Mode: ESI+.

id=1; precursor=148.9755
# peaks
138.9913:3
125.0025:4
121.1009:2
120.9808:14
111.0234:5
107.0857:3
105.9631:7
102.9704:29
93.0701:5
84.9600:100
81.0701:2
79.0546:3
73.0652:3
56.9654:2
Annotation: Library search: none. No confident formula. Mass differences fit CO to 120.9808, CH2O2 to 102.9704, CH2O2 + H2O to 84.9600. Elutes at 18.3 min.

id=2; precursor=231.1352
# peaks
231.1368:2 C13H20NaO2+ precursor
214.1512:7
213.1484:31
195.1382:3
182.1255:22
181.1221:100 C11H17O2+ loss of C2H3Na
164.1146:2
163.1116:17 C11H15O+ loss of C2H5NaO
153.1272:4
145.1011:7 C11H13+ loss of C2H7NaO2
139.0748:3
135.1166:12 C10H15+ loss of C3H5NaO2
135.0802:2
125.0595:8 C7H9O2+
112.0475:3
111.0442:33 C6H7O2+
109.1014:2
107.0855:3
95.0857:4
Annotation: Tentative composition C13H20NaO2+. Another ion of the same compound would help confirm this. Elutes at 18.3 min.

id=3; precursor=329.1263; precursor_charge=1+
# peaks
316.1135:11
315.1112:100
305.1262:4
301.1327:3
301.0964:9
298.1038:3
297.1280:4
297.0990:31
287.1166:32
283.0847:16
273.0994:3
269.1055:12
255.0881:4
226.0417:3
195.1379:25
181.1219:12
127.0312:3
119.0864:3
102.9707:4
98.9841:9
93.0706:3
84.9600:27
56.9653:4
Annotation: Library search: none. No confident formula. Mass differences fit C2H2O to 287.1166, C2H6O to 283.0847, C2H4O2 to 269.1055. Elutes at 18.3 min.

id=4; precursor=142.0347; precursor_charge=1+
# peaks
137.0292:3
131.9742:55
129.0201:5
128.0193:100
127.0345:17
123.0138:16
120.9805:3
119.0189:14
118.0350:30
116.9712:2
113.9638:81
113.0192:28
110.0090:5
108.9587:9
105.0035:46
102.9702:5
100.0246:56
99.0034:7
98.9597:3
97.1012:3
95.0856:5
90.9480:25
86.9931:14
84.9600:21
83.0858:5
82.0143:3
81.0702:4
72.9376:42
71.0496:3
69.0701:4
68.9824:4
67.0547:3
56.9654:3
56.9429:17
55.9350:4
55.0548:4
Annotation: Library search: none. No confident formula. Mass differences fit C2H2O to 100.0246. Elutes at 18.3 min.

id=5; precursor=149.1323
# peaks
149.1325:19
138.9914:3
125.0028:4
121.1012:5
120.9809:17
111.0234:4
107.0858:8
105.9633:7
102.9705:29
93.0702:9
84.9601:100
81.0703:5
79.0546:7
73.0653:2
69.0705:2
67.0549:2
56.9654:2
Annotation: Composition C11H17+; not identified further. Possibly formed in the source. Much of the strong signal is not assigned to this ion. Elutes at 18.3 min.

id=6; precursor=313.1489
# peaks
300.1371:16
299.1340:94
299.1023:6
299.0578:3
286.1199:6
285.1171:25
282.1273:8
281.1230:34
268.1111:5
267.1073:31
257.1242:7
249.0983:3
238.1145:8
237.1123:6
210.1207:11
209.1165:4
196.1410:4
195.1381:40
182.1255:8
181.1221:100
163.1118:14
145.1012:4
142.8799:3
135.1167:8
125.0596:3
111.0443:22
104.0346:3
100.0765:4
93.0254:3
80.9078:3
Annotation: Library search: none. Ranked ion formulas (unconfirmed): C12H25O9+ (54% of fragment height). The first would be C12H24O9 as [M+H]+. Assuming C12H25O9+: fragment formulas: 299.1340 C11H23O9+, 281.1230 C11H21O8+, 267.1073 C10H19O8+, 257.1242 C9H21O8+, 181.1221 C11H17O2+, 163.1118 C11H15O+, 135.1167 C10H15+, 111.0443 C6H7O2+. Mass differences fit C2H4 to 285.1171, CH4O to 281.1230, C2H6O to 267.1073. Elutes at 18.3 min.

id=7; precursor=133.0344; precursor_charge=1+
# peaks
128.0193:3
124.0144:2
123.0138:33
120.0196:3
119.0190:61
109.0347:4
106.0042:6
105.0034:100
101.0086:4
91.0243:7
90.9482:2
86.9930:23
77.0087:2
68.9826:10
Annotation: Probably not a sample metabolite as such: magnesium adduct ion, MgC3H9O4+. Elutes at 18.3 min.

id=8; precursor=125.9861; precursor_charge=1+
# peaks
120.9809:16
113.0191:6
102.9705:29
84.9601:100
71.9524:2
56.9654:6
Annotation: Probably not a sample metabolite as such: calcium adduct ion, CaC3H4NO2+. Elutes at 18.3 min.

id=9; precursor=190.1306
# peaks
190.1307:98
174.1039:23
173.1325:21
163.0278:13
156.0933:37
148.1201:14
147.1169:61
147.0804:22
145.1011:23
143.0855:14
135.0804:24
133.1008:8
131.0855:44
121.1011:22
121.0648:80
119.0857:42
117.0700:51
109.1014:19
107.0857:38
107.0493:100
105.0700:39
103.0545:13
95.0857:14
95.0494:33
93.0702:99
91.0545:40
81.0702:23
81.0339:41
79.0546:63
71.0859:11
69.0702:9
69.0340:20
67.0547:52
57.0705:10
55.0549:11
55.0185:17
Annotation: C13H17O+; most likely C13H16O as [M+H]+. No structure assigned. What was isolated is the M+1 isotope of that ion. Elutes at 18.3 min.

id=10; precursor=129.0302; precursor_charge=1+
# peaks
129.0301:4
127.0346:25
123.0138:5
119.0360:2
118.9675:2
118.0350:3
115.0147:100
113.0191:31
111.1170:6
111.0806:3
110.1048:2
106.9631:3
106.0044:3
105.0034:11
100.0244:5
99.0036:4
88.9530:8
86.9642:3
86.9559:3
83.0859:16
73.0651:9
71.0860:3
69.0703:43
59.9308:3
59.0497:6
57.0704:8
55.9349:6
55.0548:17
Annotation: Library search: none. No confident formula. Elutes at 18.4 min.

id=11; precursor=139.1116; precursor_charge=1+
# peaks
139.1116:100 C9H15O+ precursor
125.0389:22
124.9739:6
121.1016:22 C9H13+ loss of H2O
121.0285:66
117.1570:4
116.9722:7
111.9684:8
111.0806:7 C7H11O+ loss of C2H4
111.0236:20
98.1357:5
97.0650:17 C6H9O+ loss of C3H6
95.0857:14 C7H11+ loss of C2H4O
93.0701:30 C7H9+ loss of C2H6O
88.9528:23
83.0859:8 C6H11+ loss of C3H4O
83.0495:66 C5H7O+ loss of C4H8
82.0734:5
81.0701:12 C6H9+ loss of C3H6O
79.0546:14 C6H7+ loss of C3H8O
75.0810:4 C4H11O+ loss of C5H4
74.9313:17
71.0862:4 C5H11+ loss of C4H4O
71.0497:5 C4H7O+ loss of C5H8
70.9423:6
69.0704:19 C5H9+ loss of C4H6O
69.0340:32 C4H5O+ loss of C5H10
67.0547:7 C5H7+ loss of C4H8O
57.0704:4 C4H9+ loss of C5H6O
57.0342:5 C3H5O+ loss of C6H10
55.0548:14 C4H7+ loss of C5H8O
Annotation: Composition C9H15O+; not identified further. Elutes at 18.4 min.

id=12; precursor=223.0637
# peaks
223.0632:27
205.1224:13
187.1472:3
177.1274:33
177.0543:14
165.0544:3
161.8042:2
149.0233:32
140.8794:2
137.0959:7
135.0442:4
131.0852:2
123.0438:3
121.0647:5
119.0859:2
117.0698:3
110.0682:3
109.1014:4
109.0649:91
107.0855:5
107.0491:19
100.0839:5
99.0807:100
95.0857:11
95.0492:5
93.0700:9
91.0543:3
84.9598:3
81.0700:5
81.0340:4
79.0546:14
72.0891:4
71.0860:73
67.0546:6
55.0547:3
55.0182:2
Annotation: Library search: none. No confident formula. By mass alone: 109.0649 C7H9O+, 107.0491 C7H7O+, 99.0807 C6H11O+, 95.0857 C7H11+, 95.0492 C6H7O+, 93.0700 C7H9+, 81.0700 C6H9+, 79.0546 C6H7+, 71.0860 C5H11+, 67.0546 C5H7+. Elutes at 18.4 min.

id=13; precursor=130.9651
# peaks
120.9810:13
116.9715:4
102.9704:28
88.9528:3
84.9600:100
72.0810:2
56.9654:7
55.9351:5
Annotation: Reads as inorganic or metal-containing ion. Elutes at 18.4 min.

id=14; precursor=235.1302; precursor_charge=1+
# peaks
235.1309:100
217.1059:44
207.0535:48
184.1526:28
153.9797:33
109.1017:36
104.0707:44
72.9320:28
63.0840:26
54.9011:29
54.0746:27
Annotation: Composition C12H20NaO3+; not identified further. Another ion of the same compound would help confirm this. Elutes at 18.4 min.

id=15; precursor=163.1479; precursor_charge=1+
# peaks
163.1481:13 C12H19+ precursor
149.9608:4
125.9609:3
123.9454:22
121.1013:8 C9H13+ loss of C3H6
120.9811:7
108.9584:2
107.9509:2
107.0858:7 C8H11+ loss of C4H8
105.9350:11
102.9705:14
95.0860:3
95.0495:3
94.0735:3
93.0702:100 C7H9+ loss of C5H10
91.0546:11 C7H7+ loss of C5H12
90.9481:6
84.9601:50
81.0703:3
79.0546:13 C6H7+ loss of C6H12
72.9378:3
71.9298:5
67.0548:7 C5H7+ loss of C7H12
55.9350:6
55.0548:2
Annotation: Composition C12H19+; not identified further. This scan alone may not settle the call. Elutes at 18.4 min.

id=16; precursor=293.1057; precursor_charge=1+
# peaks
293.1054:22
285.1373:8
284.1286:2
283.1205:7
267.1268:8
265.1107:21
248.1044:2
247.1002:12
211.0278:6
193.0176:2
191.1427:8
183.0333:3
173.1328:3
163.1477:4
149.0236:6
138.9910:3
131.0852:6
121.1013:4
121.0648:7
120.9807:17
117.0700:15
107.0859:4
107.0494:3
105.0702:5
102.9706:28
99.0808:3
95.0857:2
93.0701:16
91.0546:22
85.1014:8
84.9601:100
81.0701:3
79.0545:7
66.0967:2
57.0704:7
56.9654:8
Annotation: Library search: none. No confident formula. Mass differences fit CO to 265.1107, CH2O2 to 247.1002. By mass alone: 131.0852 C10H11+, 121.0648 C8H9O+, 117.0700 C9H9+, 93.0701 C7H9+, 91.0546 C7H7+, 85.1014 C6H13+, 79.0545 C6H7+, 57.0704 C4H9+. Often a marker: 91.0546 (benzyl or tropylium); isomers are possible. Elutes at 18.4 min.

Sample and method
Species: Pavona decussata
Mass spectrometer: ThermoTM Q-ExactiveTM mass spectrometer
Study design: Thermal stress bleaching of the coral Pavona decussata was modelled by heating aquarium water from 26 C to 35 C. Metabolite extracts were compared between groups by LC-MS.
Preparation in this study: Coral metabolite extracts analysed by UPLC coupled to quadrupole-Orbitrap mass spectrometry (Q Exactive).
Material: coral
Data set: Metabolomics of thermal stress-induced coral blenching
